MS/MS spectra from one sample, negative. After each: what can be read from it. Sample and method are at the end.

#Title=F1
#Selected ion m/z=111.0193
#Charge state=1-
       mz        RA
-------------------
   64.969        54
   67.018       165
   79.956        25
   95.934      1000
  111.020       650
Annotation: Reads as inorganic or metal-containing ion. Confidence 0.80. The spectrum may be mixed. RT 0.9 min. Energy setting: 40.

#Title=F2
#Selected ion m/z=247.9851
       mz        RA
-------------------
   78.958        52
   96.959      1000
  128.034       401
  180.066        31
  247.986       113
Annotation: Reads as inorganic or metal-containing ion. Confidence 0.80. RT 0.9 min. Energy setting: 40.

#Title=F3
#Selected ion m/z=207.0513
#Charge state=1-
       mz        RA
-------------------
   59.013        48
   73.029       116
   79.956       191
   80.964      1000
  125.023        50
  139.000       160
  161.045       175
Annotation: Composition C7H11O7-; not identified further. Much of the strong signal is not assigned to this ion. RT 0.9 min. Energy setting: 40.

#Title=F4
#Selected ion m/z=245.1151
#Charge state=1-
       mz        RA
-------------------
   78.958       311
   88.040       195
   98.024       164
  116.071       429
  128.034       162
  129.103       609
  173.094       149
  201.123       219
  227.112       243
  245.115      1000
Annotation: Losses from the precursor: CO2 to 201.123, C5H7NO3 to 116.071. By mass alone: 128.034 C5H6NO3-, 116.071 C5H10NO2-, 98.024 C4H4NO2-, 88.040 C3H6NO2-. RT 0.9 min. Energy setting: 40.

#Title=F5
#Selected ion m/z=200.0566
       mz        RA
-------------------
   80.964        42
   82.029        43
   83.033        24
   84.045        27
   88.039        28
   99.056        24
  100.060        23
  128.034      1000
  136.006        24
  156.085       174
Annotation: Ion C8H10NO5-, likely [M-H]- of C8H11NO5; structure open. Confidence 0.77. The spectrum may be mixed. RT 0.9 min. Energy setting: 40.
Peak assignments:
- m/z 128.034 C5H6NO3- (loss of C3H4O2)
- m/z 82.029 C4H4NO-
Chance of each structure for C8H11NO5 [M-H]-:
- 1-(2-carboxyethyl)-5-oxopyrrolidine-2-carboxylic acid, O=C(O)CCN1C(=O)CCC1C(=O)O, p=0.44
- 1-(1-carboxyethyl)-5-oxopyrrolidine-2-carboxylic acid, CC(C(=O)O)N1C(=O)CCC1C(=O)O, p=0.07
- none of these, p=0.49

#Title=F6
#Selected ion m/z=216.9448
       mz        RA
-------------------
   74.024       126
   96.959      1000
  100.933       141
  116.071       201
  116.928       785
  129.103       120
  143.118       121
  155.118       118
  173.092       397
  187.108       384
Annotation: Unknown. The spectrum may be mixed. RT 0.9 min. Energy setting: 40.

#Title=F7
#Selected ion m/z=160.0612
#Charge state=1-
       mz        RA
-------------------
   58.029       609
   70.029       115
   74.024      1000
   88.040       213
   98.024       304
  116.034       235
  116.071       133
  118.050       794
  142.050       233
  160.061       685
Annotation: Composition C6H10NO4-; not identified further. This scan alone may not settle the call. Confidence 0.98. RT 0.9 min. Energy setting: 40.
Peak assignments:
- m/z 160.061 precursor
- m/z 142.050 C6H8NO3- (loss of H2O)
- m/z 118.050 C4H8NO3- (loss of C2H2O)
- m/z 116.071 C5H10NO2- (loss of CO2)
- m/z 116.034 C4H6NO3- (loss of C2H4O)
- m/z 98.024 C4H4NO2- (loss of C2H6O2)
- m/z 88.040 C3H6NO2- (loss of C3H4O2)
- m/z 74.024 C2H4NO2- (loss of C4H6O2)
- m/z 70.029 C3H4NO- (loss of C3H6O3)
- m/z 58.029 C2H4NO-

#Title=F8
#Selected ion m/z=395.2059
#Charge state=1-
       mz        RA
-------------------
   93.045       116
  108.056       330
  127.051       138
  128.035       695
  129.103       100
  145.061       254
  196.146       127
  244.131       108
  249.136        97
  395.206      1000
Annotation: By mass alone: 129.103 C6H13N2O-, 128.035 C5H6NO3-. Formula candidates: C17H27N6O5- 0.08. RT 0.9 min. Energy setting: 40.

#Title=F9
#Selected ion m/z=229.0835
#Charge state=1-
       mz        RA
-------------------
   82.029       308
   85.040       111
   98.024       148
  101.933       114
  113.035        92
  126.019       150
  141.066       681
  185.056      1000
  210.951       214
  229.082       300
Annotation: Tentatively CC(O)C(NC(=O)C1CCC(=O)N1)C(=O)O or a related isomer (C9H14N2O5, [M-H]-). Confidence 0.69. RT 0.9 min. Energy setting: 40.
Peak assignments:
- m/z 229.082 precursor
- m/z 185.056 C7H9N2O4- (loss of C2H4O)
- m/z 141.066 C6H9N2O2- (loss of C3H4O3)
- m/z 126.019 C5H4NO3-
- m/z 113.035 C4H5N2O2-
- m/z 98.024 C4H4NO2-
- m/z 85.040 C3H5N2O-
- m/z 82.029 C4H4NO-
Chance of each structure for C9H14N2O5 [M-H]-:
- CC(O)C(NC(=O)C1CCC(=O)N1)C(=O)O, p=0.69
- none of these, p=0.31

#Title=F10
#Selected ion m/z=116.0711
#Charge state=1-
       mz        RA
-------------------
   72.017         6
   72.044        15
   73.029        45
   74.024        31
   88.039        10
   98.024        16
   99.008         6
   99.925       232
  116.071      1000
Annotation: Composition C5H10NO2-; not identified further. RT 0.9 min. Energy setting: 40.

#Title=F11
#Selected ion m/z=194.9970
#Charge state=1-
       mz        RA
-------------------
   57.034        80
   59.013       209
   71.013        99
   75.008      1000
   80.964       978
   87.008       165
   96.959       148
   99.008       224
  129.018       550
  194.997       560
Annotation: Ion C5H7O6S-, likely [M-H]- of C5H8O6S; structure open. Confidence 0.86. The spectrum may be mixed. RT 0.9 min. Energy setting: 40.
Peak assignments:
- m/z 194.997 precursor
- m/z 129.018 C5H5O4- (loss of H2O2S)
- m/z 99.008 C4H3O3- (loss of CH4O3S)
- m/z 96.959 HO4S- (loss of C5H6O2)
- m/z 87.008 C3H3O3-
- m/z 80.964 HO3S-
- m/z 75.008 C2H3O3-
- m/z 71.013 C3H3O2-
- m/z 59.013 C2H3O2-
- m/z 57.034 C3H5O-

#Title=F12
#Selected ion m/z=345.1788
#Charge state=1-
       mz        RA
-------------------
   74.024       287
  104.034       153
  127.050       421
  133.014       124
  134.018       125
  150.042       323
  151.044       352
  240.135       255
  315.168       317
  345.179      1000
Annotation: Losses from the precursor: CH2O to 315.168. By mass alone: 104.034 C3H6NO3-, 74.024 C2H4NO2-. Possible markers: 74.024 (glycinate). RT 0.9 min. Energy setting: 40.

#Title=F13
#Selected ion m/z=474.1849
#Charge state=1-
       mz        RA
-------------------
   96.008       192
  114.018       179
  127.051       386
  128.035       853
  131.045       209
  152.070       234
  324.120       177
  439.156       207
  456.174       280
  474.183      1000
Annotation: Losses from the precursor: H2O to 456.174. Formula candidates: C23H28N3O8- 0.52. Top candidate: [M-H]- of C23H29N3O8. Assuming C23H28N3O8-: fragment formulas: 456.174 C23H26N3O7-, 152.070 C8H10NO2-, 131.045 C4H7N2O3-, 128.035 C5H6NO3-, 127.051 C5H7N2O2-, 114.018 C4H4NO3-, 96.008 C4H2NO2-. RT 0.9 min. Energy setting: 40.

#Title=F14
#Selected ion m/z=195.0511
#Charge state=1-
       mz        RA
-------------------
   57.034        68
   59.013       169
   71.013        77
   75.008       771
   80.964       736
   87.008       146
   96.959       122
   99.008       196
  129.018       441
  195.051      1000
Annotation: By mass alone: 87.008 C3H3O3-, 75.008 C2H3O3-, 71.013 C3H3O2-, 59.013 C2H3O2-, 57.034 C3H5O-. RT 0.9 min. Energy setting: 40.

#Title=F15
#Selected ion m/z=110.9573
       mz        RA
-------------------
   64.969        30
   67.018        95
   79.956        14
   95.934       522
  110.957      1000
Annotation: [M-H]- of CH4O2S2; best candidate, uncertain: (sulfanylsulfonyl)methane, CS(=O)(=O)S. Confidence 0.51. The spectrum may be mixed. RT 0.9 min. Energy setting: 40.
Peak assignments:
- m/z 110.957 precursor
- m/z 64.969 HO2S- (loss of CH2S)
Chance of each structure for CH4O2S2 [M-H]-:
- (sulfanylsulfonyl)methane, CS(=O)(=O)S, p=0.51
- sulfinosulfanylmethane, CSS(=O)O, p=0.14
- none of these, p=0.35

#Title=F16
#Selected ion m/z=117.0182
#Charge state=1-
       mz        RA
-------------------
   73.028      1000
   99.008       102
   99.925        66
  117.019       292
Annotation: Likely Succinic acid, O=C(O)CCC(=O)O (C4H6O4, [M-H]-). Confidence 0.72. RT 0.9 min. Energy setting: 40.
Peak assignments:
- m/z 117.019 precursor
- m/z 99.008 C4H3O3- (loss of H2O)
- m/z 73.028 C3H5O2- (loss of CO2)
Chance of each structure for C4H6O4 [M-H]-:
- Succinic acid, O=C(O)CCC(=O)O, p=0.72
- none of these, p=0.28

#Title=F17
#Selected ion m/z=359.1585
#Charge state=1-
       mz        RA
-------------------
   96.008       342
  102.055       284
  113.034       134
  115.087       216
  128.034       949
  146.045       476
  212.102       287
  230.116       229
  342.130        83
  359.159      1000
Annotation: Losses from the precursor: C5H7NO3 to 230.116. By mass alone: 128.034 C5H6NO3-, 115.087 C5H11N2O-, 102.055 C4H8NO2-, 96.008 C4H2NO2-. Formula candidates: C12H28N2O8P- 0.46; C19H23N2O5- 0.30; C15H19N8O3- 0.10. RT 0.9 min. Energy setting: 40.

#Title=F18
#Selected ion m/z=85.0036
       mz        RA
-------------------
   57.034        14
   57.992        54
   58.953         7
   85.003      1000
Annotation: Ion C2HN2O2-, likely [M-H]- of C2H2N2O2; structure open. This scan alone may not settle the call. Confidence 0.92. RT 0.9 min. Energy setting: 40.
Peak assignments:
- m/z 85.003 precursor
- m/z 57.992 CNO2- (loss of HCN)
Chance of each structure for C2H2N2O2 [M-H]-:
- 1-cyano-N-hydroxyformamide, N#CC(=O)NO, p=0.13
- 1,2,4-oxadiazol-3-one, O=c1nco[nH]1, p=0.06
- 1,2,5-oxadiazol-3-one, Oc1cnon1 (in silico), p=0.03
- none of these, p=0.78

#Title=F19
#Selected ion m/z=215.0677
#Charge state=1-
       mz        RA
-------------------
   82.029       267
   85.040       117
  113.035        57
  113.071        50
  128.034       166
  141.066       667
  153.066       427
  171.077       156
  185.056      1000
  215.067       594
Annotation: Likely O=C1CCC(C(=O)NC(CO)C(=O)O)N1 or a close isomer (C8H12N2O5, [M-H]-). Class: Carboxylic acids and derivatives. Confidence 0.72. RT 0.9 min. Energy setting: 40.
Peak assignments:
- m/z 215.067 precursor
- m/z 185.056 C7H9N2O4- (loss of CH2O)
- m/z 171.077 C7H11N2O3- (loss of CO2)
- m/z 153.066 C7H9N2O2- (loss of CH2O3)
- m/z 141.066 C6H9N2O2- (loss of C2H2O3)
- m/z 128.034 C5H6NO3- (loss of C3H5NO2)
- m/z 113.071 C5H9N2O-
- m/z 113.035 C4H5N2O2-
- m/z 85.040 C3H5N2O-
- m/z 82.029 C4H4NO-
Chance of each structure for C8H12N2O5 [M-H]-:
- O=C1CCC(C(=O)NC(CO)C(=O)O)N1, p=0.72
- none of these, p=0.28

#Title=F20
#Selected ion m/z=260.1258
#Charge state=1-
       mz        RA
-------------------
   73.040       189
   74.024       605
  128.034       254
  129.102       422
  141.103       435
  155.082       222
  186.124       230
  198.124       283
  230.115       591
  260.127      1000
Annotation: Losses from the precursor: CH2O to 230.115, C2H2O3 to 186.124. By mass alone: 128.034 C5H6NO3-, 74.024 C2H4NO2-, 73.040 C2H5N2O-. Possible markers: 74.024 (glycinate). RT 0.9 min. Energy setting: 40.

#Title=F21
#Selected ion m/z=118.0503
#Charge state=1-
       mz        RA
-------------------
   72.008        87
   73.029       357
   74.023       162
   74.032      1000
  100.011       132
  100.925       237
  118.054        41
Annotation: Ion C4H8NO3-, likely [M-H]- of C4H9NO3; structure open. The spectrum may be mixed. RT 0.9 min. Energy setting: 40.

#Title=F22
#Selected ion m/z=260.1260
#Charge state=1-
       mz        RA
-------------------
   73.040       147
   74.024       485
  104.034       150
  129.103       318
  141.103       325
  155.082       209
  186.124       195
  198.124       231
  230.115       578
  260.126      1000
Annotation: Losses from the precursor: CH2O to 230.115, C2H2O3 to 186.124. By mass alone: 104.034 C3H6NO3-, 74.024 C2H4NO2-, 73.040 C2H5N2O-. Possible markers: 74.024 (glycinate). Formula candidates: C10H18N3O5- 0.16. RT 0.9 min. Energy setting: 40.

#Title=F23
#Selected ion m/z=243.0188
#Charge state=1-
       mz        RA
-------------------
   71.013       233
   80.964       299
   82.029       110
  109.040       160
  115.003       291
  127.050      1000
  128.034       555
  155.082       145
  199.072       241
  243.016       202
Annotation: Best ion formula, uncertain: C6H11O8S-. Much of the strong signal is not assigned to this ion. The spectrum may be mixed. RT 0.9 min. Energy setting: 40.

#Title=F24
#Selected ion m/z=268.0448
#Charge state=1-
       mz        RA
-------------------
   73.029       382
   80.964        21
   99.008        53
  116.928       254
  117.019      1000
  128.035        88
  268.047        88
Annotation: Best ion formula, uncertain: C9H11NNaO7-. Another ion of the same compound would help confirm this. Confidence 0.55. RT 0.9 min. Energy setting: 40.
Peak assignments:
- m/z 128.035 C5H6NO3-
- m/z 117.019 C4H5O4-
- m/z 99.008 C4H3O3-
- m/z 73.029 C3H5O2-

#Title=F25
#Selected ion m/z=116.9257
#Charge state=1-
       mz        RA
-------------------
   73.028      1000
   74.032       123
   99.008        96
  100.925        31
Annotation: Unknown. The spectrum may be mixed. RT 0.9 min. Energy setting: 40.

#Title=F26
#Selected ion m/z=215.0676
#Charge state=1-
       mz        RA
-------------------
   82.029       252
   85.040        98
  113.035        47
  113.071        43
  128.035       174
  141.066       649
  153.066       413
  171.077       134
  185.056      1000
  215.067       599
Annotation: Likely O=C1CCC(C(=O)NC(CO)C(=O)O)N1 or a close isomer (C8H12N2O5, [M-H]-). Confidence 0.72. RT 0.9 min. Energy setting: 40.
Peak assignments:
- m/z 215.067 precursor
- m/z 185.056 C7H9N2O4- (loss of CH2O)
- m/z 171.077 C7H11N2O3- (loss of CO2)
- m/z 153.066 C7H9N2O2- (loss of CH2O3)
- m/z 141.066 C6H9N2O2- (loss of C2H2O3)
- m/z 128.035 C5H6NO3- (loss of C3H5NO2)
- m/z 113.071 C5H9N2O-
- m/z 113.035 C4H5N2O2-
- m/z 85.040 C3H5N2O-
- m/z 82.029 C4H4NO-
Chance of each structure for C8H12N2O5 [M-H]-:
- O=C1CCC(C(=O)NC(CO)C(=O)O)N1, p=0.72
- none of these, p=0.28

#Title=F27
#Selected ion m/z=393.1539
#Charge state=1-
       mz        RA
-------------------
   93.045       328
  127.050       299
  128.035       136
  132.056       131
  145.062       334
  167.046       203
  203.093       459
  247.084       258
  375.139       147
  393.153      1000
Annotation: Losses from the precursor: H2O to 375.139. RT 0.9 min. Energy setting: 40.

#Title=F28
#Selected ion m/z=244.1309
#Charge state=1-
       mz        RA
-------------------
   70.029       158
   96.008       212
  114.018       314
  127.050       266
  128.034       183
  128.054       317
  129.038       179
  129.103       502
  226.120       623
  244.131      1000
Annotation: Losses from the precursor: H2O to 226.120. By mass alone: 128.034 C5H6NO3-, 114.018 C4H4NO3-, 96.008 C4H2NO2-, 70.029 C3H4NO-. RT 0.9 min. Energy setting: 40.

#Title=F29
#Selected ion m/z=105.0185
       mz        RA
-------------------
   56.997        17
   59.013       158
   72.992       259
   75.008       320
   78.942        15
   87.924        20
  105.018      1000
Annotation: Best ion formula, uncertain: C3H5O4-. Confidence 0.85. RT 0.9 min. Energy setting: 40.
Peak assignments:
- m/z 105.018 precursor
- m/z 75.008 C2H3O3- (loss of CH2O)
- m/z 72.992 C2HO3- (loss of CH4O)
- m/z 59.013 C2H3O2- (loss of CH2O2)
- m/z 56.997 C2HO2- (loss of CH4O2)

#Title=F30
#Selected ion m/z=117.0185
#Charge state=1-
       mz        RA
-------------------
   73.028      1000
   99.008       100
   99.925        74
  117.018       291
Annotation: [M-H]- of C4H6O4; best candidate, uncertain: Succinic acid, O=C(O)CCC(=O)O. Confidence 0.64. RT 1.0 min. Energy setting: 40.
Peak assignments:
- m/z 117.018 precursor
- m/z 99.008 C4H3O3- (loss of H2O)
- m/z 73.028 C3H5O2- (loss of CO2)
Chance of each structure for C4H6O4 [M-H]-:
- Succinic acid, O=C(O)CCC(=O)O, p=0.64
- none of these, p=0.36

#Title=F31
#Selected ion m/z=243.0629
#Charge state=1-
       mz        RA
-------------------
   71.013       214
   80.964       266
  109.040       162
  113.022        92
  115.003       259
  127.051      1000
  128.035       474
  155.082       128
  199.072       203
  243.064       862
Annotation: Losses from the precursor: CO2 to 199.072. By mass alone: 128.035 C5H6NO3-, 115.003 C4H3O4-, 71.013 C3H3O2-. Formula candidates: C9H11N2O6- 0.47. RT 0.9 min. Energy setting: 40.

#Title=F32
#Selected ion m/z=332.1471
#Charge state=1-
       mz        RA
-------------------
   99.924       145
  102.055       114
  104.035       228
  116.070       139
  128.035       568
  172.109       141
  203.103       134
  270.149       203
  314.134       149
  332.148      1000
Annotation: Losses from the precursor: H2O to 314.134, C5H7NO3 to 203.103. By mass alone: 128.035 C5H6NO3-, 116.070 C5H10NO2-, 102.055 C4H8NO2-. RT 0.9 min. Energy setting: 40.

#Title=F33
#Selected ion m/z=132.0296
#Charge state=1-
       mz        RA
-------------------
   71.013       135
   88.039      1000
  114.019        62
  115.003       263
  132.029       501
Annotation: [M-H]- of C4H7NO4; best candidate, uncertain: Aspartic acid, NC(CC(=O)O)C(=O)O. Confidence 0.55. RT 0.9 min. Energy setting: 40.
Peak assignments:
- m/z 132.029 precursor
- m/z 115.003 C4H3O4- (loss of NH3)
- m/z 114.019 C4H4NO3- (loss of H2O)
- m/z 88.039 C3H6NO2- (loss of CO2)
- m/z 71.013 C3H3O2- (loss of CH3NO2)
Chance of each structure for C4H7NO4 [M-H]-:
- Aspartic acid, NC(CC(=O)O)C(=O)O, p=0.55
- none of these, p=0.45

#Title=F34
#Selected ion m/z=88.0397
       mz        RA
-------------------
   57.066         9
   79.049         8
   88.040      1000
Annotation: Best ion formula, uncertain: C3H6NO2-. Possibly formed in the source. RT 0.9 min. Energy setting: 40.
